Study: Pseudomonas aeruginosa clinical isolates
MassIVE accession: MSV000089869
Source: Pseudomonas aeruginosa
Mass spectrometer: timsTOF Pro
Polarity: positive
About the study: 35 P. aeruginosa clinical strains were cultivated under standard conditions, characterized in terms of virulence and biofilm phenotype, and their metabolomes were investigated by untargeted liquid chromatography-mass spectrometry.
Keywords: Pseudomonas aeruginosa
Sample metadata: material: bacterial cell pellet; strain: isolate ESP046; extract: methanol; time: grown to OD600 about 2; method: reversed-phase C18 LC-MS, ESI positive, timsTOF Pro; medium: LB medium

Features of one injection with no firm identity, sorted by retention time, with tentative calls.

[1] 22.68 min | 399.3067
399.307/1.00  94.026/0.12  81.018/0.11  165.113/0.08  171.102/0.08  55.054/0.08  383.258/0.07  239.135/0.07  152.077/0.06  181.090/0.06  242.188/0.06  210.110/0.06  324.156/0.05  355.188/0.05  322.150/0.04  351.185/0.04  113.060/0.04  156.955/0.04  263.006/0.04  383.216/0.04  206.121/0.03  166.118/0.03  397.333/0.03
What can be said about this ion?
Low-mass fragments fit 171.102 C9H15O3+, 113.060 C6H9O2+, 55.054 C4H7+.

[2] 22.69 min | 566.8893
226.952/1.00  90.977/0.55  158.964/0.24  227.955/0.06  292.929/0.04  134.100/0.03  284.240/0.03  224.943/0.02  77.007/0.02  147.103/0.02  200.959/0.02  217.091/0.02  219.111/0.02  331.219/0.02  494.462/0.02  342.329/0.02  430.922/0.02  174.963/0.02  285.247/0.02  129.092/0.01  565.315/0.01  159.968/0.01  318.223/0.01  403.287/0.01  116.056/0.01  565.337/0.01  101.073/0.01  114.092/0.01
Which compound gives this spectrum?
Reads as inorganic or metal-containing ion. (p = 0.80)

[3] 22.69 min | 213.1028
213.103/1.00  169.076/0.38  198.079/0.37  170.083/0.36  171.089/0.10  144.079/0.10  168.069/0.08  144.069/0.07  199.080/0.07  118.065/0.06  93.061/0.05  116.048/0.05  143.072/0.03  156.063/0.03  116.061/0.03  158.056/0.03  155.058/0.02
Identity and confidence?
Ion C13H13N2O+, likely [M+H]+ of C13H12N2O; structure open. This scan alone may not settle the call. (p = 0.80).
Ranked candidates for C13H12N2O [M+H]+: Harmine, COc1ccc2c(c1)[nH]c1c(C)nccc12 0.35 | 6-Methoxyharman, COc1ccc2[nH]c3c(C)nccc3c2c1 0.07 | 7-methoxy-1-methyl-2H-pyrido[3,4-b]indole, COc1ccc2c3cc[nH]c(C)c-3nc2c1 0.05 | other 0.53
Annotated peaks: 118.065 C8H8N+ (C5H5NO lost) | 144.069 C9H8N2+• | 168.069 C11H8N2+• | 169.076 C11H9N2+ (C2H4O lost) | 170.083 C11H10N2+• | 198.079 C12H10N2O+• | 213.103 C13H13N2O+ (precursor)
